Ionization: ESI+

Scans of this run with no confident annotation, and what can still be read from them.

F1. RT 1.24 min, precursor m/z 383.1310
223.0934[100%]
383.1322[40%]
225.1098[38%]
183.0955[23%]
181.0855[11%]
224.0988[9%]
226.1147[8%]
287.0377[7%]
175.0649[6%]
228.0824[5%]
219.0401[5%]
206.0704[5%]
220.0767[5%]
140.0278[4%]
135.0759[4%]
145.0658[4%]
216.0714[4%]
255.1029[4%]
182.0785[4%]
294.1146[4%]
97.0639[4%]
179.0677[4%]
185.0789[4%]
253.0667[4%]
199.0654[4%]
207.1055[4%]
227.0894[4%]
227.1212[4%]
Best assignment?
Tentative composition C16H24NaO9+.
Peak assignments: m/z 181.0855 C10H13O3+ | m/z 223.0934 C10H16NaO4+ | m/z 225.1098 C10H18NaO4+ | m/z 287.0377 C9H12NaO9+ | m/z 383.1322 C16H24NaO9+ precursor

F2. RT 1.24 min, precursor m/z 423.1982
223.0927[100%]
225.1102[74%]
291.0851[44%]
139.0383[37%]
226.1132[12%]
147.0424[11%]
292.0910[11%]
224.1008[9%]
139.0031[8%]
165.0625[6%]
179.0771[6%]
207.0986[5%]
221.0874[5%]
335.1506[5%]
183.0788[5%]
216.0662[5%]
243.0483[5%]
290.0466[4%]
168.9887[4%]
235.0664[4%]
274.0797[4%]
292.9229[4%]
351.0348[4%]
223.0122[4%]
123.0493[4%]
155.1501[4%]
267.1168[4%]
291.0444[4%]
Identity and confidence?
Tentative composition C20H32NaO8+.
Peak assignments: m/z 139.0383 C7H7O3+ | m/z 207.0986 C10H16NaO3+ | m/z 223.0927 C10H16NaO4+ | m/z 225.1102 C10H18NaO4+

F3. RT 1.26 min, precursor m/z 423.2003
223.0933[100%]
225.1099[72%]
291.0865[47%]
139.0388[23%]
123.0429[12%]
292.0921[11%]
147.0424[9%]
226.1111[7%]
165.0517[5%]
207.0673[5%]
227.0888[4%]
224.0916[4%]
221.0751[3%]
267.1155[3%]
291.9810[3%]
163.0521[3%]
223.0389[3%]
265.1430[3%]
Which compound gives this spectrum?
Tentative composition C20H32NaO8+. Class: Macrolides and analogues.
Peak assignments: m/z 123.0429 C7H7O2+ | m/z 139.0388 C7H7O3+ | m/z 165.0517 C7H10NaO3+ | m/z 223.0933 C10H16NaO4+ | m/z 225.1099 C10H18NaO4+ | m/z 227.0888 C9H16NaO5+

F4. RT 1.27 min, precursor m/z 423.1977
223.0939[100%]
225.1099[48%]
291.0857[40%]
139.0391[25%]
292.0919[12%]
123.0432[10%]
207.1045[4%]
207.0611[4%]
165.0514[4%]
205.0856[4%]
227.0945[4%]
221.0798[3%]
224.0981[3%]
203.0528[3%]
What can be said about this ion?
Tentative composition C20H32NaO8+.
Peak assignments: m/z 123.0432 C7H7O2+ | m/z 139.0391 C7H7O3+ | m/z 223.0939 C10H16NaO4+ | m/z 225.1099 C10H18NaO4+

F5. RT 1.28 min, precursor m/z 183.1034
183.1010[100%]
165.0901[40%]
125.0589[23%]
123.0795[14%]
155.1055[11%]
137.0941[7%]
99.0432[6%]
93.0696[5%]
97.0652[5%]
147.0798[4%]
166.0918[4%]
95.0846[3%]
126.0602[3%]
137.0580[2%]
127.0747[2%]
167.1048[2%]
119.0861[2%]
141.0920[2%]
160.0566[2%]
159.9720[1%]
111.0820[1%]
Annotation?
Small ions: 97.0652 C6H9O+.

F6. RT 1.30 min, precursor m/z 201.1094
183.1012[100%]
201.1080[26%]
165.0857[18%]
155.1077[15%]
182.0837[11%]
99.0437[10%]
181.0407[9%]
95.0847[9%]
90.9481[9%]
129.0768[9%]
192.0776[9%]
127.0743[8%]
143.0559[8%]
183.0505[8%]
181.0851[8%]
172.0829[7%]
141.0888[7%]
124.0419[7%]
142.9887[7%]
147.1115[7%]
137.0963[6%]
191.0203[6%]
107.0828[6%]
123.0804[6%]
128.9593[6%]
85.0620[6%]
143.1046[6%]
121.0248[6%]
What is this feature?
Small ions: 95.0847 C7H11+.

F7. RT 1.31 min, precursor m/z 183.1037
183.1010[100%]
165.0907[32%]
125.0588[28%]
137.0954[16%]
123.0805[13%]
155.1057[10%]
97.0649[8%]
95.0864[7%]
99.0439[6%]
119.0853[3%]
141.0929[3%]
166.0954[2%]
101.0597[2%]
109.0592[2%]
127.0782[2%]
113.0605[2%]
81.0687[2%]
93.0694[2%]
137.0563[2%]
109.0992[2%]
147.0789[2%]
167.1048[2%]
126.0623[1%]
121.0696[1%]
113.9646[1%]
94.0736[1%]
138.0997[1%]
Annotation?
Small ions: 97.0649 C6H9O+.

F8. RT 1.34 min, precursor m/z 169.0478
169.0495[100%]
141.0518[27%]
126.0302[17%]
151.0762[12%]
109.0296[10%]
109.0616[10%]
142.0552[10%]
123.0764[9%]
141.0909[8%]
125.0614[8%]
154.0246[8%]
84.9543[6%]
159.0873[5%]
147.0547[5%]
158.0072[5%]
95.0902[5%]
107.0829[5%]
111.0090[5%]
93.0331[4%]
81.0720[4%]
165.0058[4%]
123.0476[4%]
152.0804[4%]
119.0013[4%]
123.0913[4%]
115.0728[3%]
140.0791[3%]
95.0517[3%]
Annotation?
Precursor loses CO to 141.0518. Small ions: 93.0331 C6H5O+.

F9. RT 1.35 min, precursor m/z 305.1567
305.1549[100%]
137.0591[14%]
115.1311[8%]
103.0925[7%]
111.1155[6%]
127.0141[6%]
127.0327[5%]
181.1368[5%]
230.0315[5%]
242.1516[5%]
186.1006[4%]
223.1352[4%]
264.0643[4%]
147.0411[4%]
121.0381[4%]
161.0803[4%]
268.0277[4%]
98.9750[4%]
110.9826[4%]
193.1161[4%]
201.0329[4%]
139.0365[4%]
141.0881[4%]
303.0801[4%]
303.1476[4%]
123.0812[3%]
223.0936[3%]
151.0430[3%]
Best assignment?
Tentative composition C12H26NaO7+. This ion alone may not settle the call.

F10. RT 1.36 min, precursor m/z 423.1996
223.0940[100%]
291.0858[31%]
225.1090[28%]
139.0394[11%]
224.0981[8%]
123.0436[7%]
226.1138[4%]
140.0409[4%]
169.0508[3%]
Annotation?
Tentative composition C20H32NaO8+. Class: Macrolides and analogues.
Peak assignments: m/z 123.0436 C7H7O2+ | m/z 139.0394 C7H7O3+ | m/z 223.0940 C10H16NaO4+ | m/z 225.1090 C10H18NaO4+

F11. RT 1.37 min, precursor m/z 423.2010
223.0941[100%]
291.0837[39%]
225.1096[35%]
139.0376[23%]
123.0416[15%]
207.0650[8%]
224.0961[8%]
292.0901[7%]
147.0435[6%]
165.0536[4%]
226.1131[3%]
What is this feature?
Tentative composition C20H32NaO8+.
Peak assignments: m/z 123.0416 C5H8NaO2+ | m/z 147.0435 C9H7O2+ | m/z 165.0536 C9H9O3+ | m/z 207.0650 C11H11O4+ | m/z 223.0941 C10H16NaO4+ | m/z 225.1096 C10H18NaO4+ | m/z 291.0837 C13H16NaO6+

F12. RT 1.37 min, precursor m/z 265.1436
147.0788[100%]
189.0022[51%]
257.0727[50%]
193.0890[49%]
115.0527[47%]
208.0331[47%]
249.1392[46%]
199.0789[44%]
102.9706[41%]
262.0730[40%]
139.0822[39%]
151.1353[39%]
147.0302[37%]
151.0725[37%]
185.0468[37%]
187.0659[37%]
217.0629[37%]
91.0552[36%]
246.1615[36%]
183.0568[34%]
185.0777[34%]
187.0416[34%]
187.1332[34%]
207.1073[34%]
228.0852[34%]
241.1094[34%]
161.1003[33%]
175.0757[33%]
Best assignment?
Tentative composition C15H21O4+. Some main peaks are unassigned, so the spectrum may be mixed.

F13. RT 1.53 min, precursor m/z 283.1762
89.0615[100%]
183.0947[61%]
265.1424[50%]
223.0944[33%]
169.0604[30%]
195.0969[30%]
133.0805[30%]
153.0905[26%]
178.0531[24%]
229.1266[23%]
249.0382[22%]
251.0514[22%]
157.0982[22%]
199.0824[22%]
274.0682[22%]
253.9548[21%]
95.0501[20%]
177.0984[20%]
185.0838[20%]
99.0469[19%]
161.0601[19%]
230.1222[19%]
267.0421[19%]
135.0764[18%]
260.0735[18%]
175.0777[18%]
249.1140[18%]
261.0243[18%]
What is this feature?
Composition C12H27O7+; not identified further. A better scan would help confirm this.

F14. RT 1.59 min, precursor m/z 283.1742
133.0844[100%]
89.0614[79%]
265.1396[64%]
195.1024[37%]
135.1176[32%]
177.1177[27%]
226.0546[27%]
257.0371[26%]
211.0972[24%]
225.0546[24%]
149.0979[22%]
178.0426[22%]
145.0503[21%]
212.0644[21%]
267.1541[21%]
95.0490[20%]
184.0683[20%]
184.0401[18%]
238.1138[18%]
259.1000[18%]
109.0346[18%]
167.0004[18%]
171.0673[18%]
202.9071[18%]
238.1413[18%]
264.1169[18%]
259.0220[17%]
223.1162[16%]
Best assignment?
Composition C12H27O7+; not identified further. A better scan would help confirm this.

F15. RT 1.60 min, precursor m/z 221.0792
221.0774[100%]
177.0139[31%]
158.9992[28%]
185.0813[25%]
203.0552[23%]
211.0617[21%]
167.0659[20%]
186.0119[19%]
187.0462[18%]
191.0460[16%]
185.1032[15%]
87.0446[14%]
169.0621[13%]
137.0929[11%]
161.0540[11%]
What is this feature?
Tentative composition C10H14NaO4+. A better scan would help confirm this.

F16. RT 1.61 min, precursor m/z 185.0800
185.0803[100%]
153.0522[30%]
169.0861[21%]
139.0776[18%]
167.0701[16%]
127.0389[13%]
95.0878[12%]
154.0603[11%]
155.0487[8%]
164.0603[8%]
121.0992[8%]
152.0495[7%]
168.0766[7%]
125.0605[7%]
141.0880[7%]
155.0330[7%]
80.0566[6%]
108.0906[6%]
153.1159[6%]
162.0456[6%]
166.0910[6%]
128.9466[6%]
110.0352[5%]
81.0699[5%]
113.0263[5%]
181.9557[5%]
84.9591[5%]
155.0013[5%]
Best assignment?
Composition C9H13O4+; not identified further. A better scan would help confirm this.

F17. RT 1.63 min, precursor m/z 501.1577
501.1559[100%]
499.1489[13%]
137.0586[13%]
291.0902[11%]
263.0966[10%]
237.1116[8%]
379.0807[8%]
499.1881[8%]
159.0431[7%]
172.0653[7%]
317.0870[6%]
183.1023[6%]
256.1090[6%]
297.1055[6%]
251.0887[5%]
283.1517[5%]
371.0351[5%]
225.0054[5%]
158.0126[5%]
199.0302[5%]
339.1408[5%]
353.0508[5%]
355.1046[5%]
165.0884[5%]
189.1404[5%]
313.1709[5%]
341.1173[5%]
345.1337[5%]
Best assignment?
Tentative composition C20H30NaO13+. A better scan would help confirm this.

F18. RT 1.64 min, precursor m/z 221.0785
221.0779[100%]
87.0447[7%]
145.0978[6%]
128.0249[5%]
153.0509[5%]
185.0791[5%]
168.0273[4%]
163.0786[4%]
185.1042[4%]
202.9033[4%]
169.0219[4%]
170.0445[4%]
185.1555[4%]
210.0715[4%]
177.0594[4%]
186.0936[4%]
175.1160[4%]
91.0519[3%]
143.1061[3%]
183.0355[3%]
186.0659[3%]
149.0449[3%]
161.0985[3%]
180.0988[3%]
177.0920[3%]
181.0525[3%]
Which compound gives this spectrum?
Tentative composition C10H14NaO4+.

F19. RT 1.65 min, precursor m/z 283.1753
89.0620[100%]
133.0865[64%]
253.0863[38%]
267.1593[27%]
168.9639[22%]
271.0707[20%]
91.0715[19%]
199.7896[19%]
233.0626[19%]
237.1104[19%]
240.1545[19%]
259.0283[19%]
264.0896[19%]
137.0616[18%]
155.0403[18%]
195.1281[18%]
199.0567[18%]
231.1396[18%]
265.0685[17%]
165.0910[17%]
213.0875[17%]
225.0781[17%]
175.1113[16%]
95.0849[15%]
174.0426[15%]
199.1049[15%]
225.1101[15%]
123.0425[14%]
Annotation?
Composition C12H27O7+; not identified further. A better scan would help confirm this.
